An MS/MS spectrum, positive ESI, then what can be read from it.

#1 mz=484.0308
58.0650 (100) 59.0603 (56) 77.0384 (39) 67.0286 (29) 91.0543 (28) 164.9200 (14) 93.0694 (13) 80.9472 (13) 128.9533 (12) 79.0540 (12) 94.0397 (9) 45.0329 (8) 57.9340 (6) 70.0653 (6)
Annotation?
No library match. No formula scored well. Low-mass fragments fit 94.0397 C4H4N3+, 91.0543 C7H7+, 79.0540 C6H7+, 77.0384 C6H5+, 70.0653 C4H8N+, 59.0603 C2H7N2+, 58.0650 C3H8N+. Possible markers: 91.0543 (benzyl or tropylium). RT = 177 s

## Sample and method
Organism listed for the study: Water
Study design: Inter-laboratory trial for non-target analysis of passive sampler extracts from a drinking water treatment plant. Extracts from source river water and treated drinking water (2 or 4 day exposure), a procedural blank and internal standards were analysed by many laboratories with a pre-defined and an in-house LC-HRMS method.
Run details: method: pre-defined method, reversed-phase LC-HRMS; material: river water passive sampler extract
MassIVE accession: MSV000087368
